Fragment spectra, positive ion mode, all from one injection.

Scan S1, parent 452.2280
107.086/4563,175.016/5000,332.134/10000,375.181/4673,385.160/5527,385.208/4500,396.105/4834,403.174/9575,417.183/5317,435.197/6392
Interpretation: Tentative composition C23H34NO8+. Estimated probability 0.81. Eluted at 527 s.
Fragment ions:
107.086 = C8H11+
332.134 = C14H22NO8+
375.181 = C21H27O6+

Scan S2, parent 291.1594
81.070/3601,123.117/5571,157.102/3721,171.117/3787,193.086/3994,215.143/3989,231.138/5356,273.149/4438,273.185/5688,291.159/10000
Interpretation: The ion is C17H23O4+. Estimated probability 1.00. Eluted at 529 s.
Fragment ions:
81.070 = C6H9+
123.117 = C9H15+
157.102 = C12H13+
171.117 = C13H15+
193.086 = C11H13O3+
215.143 = C15H19O+
231.138 = C15H19O2+
273.149 = C17H21O3+
291.159 = precursor

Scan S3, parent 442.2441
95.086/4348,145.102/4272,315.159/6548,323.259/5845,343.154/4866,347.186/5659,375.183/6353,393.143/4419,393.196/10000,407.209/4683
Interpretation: Ion C22H36NO8+, likely [M+NH4]+ of C22H32O8; structure open. Estimated probability 0.94. Eluted at 537 s.
Fragment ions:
95.086 = C7H11+
145.102 = C11H13+
315.159 = C19H23O4+
323.259 = C20H35O3+
343.154 = C20H23O5+
347.186 = C20H27O5+

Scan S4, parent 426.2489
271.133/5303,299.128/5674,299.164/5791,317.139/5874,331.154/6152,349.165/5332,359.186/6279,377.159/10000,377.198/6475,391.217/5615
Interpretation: Ion C22H36NO7+, likely [M+NH4]+ of C22H32O7; structure open. Estimated probability 0.96. Eluted at 539 s.
Fragment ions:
299.164 = C19H23O3+
331.154 = C19H23O5+
349.165 = C19H25O6+
359.186 = C21H27O5+

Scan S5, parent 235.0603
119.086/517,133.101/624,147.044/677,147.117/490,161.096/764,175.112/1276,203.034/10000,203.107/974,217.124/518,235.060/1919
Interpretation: Ion C12H11O5+, likely [M+H]+ of C12H10O5; structure open. Estimated probability 0.80. Eluted at 544 s.
Fragment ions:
119.086 = C9H11+
147.044 = C9H7O2+
203.034 = C11H7O4+
235.060 = precursor

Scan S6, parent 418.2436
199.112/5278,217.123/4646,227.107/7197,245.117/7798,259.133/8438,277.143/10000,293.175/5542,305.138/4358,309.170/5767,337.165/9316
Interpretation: Ion C20H36NO8+, likely [M+NH4]+ of C20H32O8; structure open. Estimated probability 0.97. Eluted at 545 s.
Fragment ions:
199.112 = C14H15O+
217.123 = C14H17O2+
227.107 = C15H15O2+
293.175 = C17H25O4+
305.138 = C17H21O5+
309.170 = C17H25O5+
337.165 = C18H25O6+

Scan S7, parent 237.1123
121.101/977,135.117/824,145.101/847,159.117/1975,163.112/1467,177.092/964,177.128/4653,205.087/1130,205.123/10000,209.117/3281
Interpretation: The ion is C13H17O4+. Estimated probability 0.99. Eluted at 549 s.
Fragment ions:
121.101 = C9H13+
135.117 = C10H15+
145.101 = C11H13+
159.117 = C12H15+
163.112 = C11H15O+
177.092 = C11H13O2+
209.117 = C12H17O3+

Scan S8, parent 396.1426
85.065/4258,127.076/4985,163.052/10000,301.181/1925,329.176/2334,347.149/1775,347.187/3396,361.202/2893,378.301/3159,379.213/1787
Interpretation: Small ions: 127.076 C7H11O2+, 85.065 C5H9O+. Eluted at 549 s.

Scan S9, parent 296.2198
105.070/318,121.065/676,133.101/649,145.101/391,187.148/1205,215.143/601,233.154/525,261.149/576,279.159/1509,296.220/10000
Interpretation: No annotation. Eluted at 552 s.

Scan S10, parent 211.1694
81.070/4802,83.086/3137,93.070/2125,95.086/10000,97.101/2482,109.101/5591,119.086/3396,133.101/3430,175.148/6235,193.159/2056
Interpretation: Likely the lipid FA 13:1;O (C13H24O3, [M+H-H2O]+). Estimated probability 0.72. Eluted at 552 s.
Fragment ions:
81.070 = C6H9+
83.086 = C6H11+
93.070 = C7H9+
95.086 = C7H11+
97.101 = C7H13+
109.101 = C8H13+
133.101 = C10H13+
175.148 = C13H19+
193.159 = C13H21O+

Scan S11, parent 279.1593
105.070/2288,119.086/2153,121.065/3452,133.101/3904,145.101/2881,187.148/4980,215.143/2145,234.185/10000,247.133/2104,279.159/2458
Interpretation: Ion C16H23O4+, likely [M+H]+ of C16H22O4; structure open. Estimated probability 0.96. Eluted at 553 s.
Fragment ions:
105.070 = C8H9+
119.086 = C9H11+
121.065 = C8H9O+
133.101 = C10H13+
145.101 = C11H13+
187.148 = C14H19+
215.143 = C15H19O+
247.133 = C15H19O3+
279.159 = precursor

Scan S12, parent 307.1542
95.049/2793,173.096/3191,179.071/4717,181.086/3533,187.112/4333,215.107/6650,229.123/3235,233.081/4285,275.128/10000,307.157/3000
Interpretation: Ion C17H23O5+, likely [M+H]+ of C17H22O5; structure open. Estimated probability 0.89. Eluted at 554 s.
Fragment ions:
95.049 = C6H7O+
173.096 = C12H13O+
179.071 = C10H11O3+
181.086 = C10H13O3+
187.112 = C13H15O+
215.107 = C14H15O2+
229.123 = C15H17O2+
233.081 = C13H13O4+
275.128 = C16H19O4+
307.157 = precursor

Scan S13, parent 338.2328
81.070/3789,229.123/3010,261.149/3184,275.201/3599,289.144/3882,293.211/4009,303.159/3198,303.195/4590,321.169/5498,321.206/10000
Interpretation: Ion C19H32NO4+, likely [M+NH4]+ of C19H28O4; structure open. Estimated probability 0.90. Eluted at 555 s.
Fragment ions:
81.070 = C6H9+
261.149 = C16H21O3+
275.201 = C18H27O2+
293.211 = C18H29O3+
303.195 = C19H27O3+
321.206 = C19H29O4+

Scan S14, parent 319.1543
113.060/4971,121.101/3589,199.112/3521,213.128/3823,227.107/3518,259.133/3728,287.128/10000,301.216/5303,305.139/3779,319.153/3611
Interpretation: Tentative composition C18H23O5+. Estimated probability 0.77. Eluted at 558 s.
Fragment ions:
113.060 = C6H9O2+
121.101 = C9H13+
199.112 = C14H15O+
213.128 = C15H17O+
227.107 = C15H15O2+
259.133 = C16H19O3+
287.128 = C17H19O4+
305.139 = C17H21O5+
319.153 = precursor

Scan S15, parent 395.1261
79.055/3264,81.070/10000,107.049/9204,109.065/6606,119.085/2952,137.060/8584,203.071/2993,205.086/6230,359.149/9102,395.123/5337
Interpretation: Formula candidates: C20H24ClO6+ 0.17. Neutral losses: HCl to 359.149. Small ions: 137.060 C8H9O2+, 119.085 C9H11+, 109.065 C7H9O+, 107.049 C7H7O+, 81.070 C6H9+, 79.055 C6H7+. Eluted at 562 s.

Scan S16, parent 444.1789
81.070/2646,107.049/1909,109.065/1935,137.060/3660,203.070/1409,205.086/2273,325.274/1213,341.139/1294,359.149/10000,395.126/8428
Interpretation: Tentative composition C21H31ClNO7+. Estimated probability 0.75. Eluted at 563 s.
Fragment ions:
81.070 = C6H9+
107.049 = C7H7O+
109.065 = C7H9O+
137.060 = C8H9O2+
203.070 = C12H11O3+
205.086 = C12H13O3+
341.139 = C17H24ClNO4+•
359.149 = C17H26ClNO5+•
395.126 = C20H24ClO6+

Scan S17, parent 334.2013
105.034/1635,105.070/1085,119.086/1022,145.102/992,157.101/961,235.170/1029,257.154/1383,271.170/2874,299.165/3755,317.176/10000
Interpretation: Ion C19H28NO4+, likely [M+NH4]+ of C19H24O4; structure open. Estimated probability 0.97. Eluted at 566 s.
Fragment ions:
105.034 = C7H5O+
105.070 = C8H9+
119.086 = C9H11+
145.102 = C11H13+
157.101 = C12H13+
235.170 = C15H23O2+
257.154 = C17H21O2+
271.170 = C18H23O2+
299.165 = C19H23O3+

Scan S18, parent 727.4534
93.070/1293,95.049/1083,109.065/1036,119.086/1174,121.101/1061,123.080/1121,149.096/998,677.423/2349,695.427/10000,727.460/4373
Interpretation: Formula candidates: C41H63N2O9+ 0.15. Neutral losses: CH4O to 695.427. Small ions: 149.096 C10H13O+, 123.080 C8H11O+, 121.101 C9H13+, 119.086 C9H11+, 109.065 C7H9O+, 95.049 C6H7O+, 93.070 C7H9+. Eluted at 567 s.

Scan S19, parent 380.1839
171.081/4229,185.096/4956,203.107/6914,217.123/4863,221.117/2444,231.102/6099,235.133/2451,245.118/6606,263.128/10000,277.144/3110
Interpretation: Probably not a sample metabolite as such: calcium adduct ion, CaC14H32N2O7+. Estimated probability 0.52. Eluted at 579 s.

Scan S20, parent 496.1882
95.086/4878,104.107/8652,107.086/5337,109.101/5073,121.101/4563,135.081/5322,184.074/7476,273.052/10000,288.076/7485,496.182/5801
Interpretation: Small ions: 135.081 C9H11O+, 121.101 C9H13+, 109.101 C8H13+, 107.086 C8H11+, 104.107 C5H14NO+, 95.086 C7H11+. Often a marker: 104.107 (choline); isomers are possible. Eluted at 580 s.

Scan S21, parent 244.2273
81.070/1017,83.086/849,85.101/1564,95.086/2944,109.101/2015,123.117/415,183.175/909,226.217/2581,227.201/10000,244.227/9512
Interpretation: [M+H]+ of C14H29NO2; a weak lead is N-lauroylethanolamine, CCCCCCCCCCCC(=O)NCCO or something close to it. Likely class: Organonitrogen compounds. Estimated probability 0.52. Eluted at 581 s.
Fragment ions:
81.070 = C6H9+
83.086 = C6H11+
85.101 = C6H13+
95.086 = C7H11+
109.101 = C8H13+
123.117 = C9H15+
183.175 = C12H23O+
226.217 = C14H28NO+
227.201 = C14H27O2+
244.227 = precursor
Structure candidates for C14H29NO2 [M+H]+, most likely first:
N-lauroylethanolamine, CCCCCCCCCCCC(=O)NCCO 0.52
N-(3-hydroxypropyl)undecanamide, CCCCCCCCCCC(=O)NCCCO 0.11
2-aminoethyl dodecanoate, CCCCCCCCCCCC(=O)OCCN 0.05
something else 0.32

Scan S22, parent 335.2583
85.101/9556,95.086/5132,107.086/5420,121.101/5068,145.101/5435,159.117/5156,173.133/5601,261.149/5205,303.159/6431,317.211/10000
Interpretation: Ion C21H35O3+, likely [M+H]+ of C21H34O3; structure open. This scan alone may not settle the call. Estimated probability 0.77. Eluted at 584 s.
Fragment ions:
85.101 = C6H13+
95.086 = C7H11+
107.086 = C8H11+
121.101 = C9H13+
145.101 = C11H13+
159.117 = C12H15+
173.133 = C13H17+

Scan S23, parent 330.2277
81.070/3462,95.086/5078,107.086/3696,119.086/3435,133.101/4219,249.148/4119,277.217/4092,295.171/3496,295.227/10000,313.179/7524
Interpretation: Ion C17H32NO5+, likely [M+NH4]+ of C17H28O5; structure open. This scan alone may not settle the call. Estimated probability 0.73. Eluted at 594 s.
Fragment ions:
81.070 = C6H9+
95.086 = C7H11+
107.086 = C8H11+
119.086 = C9H11+
133.101 = C10H13+

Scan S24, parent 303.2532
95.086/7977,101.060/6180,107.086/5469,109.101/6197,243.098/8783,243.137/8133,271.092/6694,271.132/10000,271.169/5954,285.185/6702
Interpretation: The ion is C17H35O4+. This scan alone may not settle the call. Eluted at 596 s.

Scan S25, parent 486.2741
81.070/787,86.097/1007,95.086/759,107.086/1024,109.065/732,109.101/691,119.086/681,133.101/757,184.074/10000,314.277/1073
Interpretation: Small ions: 133.101 C10H13+, 119.086 C9H11+, 109.101 C8H13+, 109.065 C7H9O+, 107.086 C8H11+, 95.086 C7H11+, 86.097 C5H12N+, 81.070 C6H9+. Eluted at 598 s.

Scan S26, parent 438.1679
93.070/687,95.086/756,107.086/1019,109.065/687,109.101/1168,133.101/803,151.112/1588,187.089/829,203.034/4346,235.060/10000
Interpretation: Formula candidates: C21H29NO7P+ 0.32. Small ions: 151.112 C10H15O+, 133.101 C10H13+, 109.101 C8H13+, 109.065 C7H9O+, 107.086 C8H11+, 95.086 C7H11+, 93.070 C7H9+. Eluted at 599 s.

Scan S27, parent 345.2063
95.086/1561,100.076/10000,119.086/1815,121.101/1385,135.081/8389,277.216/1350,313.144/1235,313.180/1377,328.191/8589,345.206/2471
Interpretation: The ion is C21H29O4+. Estimated probability 1.00. Eluted at 599 s.
Fragment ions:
95.086 = C7H11+
119.086 = C9H11+
121.101 = C9H13+
135.081 = C9H11O+
313.180 = C20H25O3+
345.206 = precursor

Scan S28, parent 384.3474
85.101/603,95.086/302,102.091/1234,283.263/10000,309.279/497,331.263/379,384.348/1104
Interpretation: Tentative composition C23H46NO3+. Estimated probability 0.85. Eluted at 606 s.
Fragment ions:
85.101 = C6H13+
102.091 = C5H12NO+
283.263 = C18H35O2+
309.279 = C20H37O2+
384.348 = precursor
Structure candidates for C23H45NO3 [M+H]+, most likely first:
2-[2-hydroxyethyl(methyl)amino]ethyl (Z)-octadec-9-enoate, CCCCCCCCC=CCCCCCCCC(=O)OCCN(C)CCO 0.10
Serinolamide A, CCCCCCCCCCCCCC=CCCC(=O)N(C)C(CO)COC 0.03
something else 0.87

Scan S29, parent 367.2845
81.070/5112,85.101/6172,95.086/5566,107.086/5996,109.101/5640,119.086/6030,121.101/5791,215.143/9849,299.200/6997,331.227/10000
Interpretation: Ion C22H39O4+, likely [M+H]+ of C22H38O4; structure open. Estimated probability 0.89. Eluted at 608 s.
Fragment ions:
81.070 = C6H9+
85.101 = C6H13+
95.086 = C7H11+
107.086 = C8H11+
109.101 = C8H13+
119.086 = C9H11+
121.101 = C9H13+

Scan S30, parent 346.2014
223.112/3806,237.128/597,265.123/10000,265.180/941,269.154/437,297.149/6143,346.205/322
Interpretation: Ion C20H28NO4+, likely [M+NH4]+ of C20H24O4; structure open. Estimated probability 0.88. Eluted at 614 s.
Fragment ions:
237.128 = C17H17O+
265.123 = C18H17O2+
265.180 = C16H25O3+
269.154 = C18H21O2+
297.149 = C19H21O3+
346.205 = precursor

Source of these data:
Source given for the study: Ocean Environmental Samples
MS platform: Q Exactive
Method: Q Exactive
Data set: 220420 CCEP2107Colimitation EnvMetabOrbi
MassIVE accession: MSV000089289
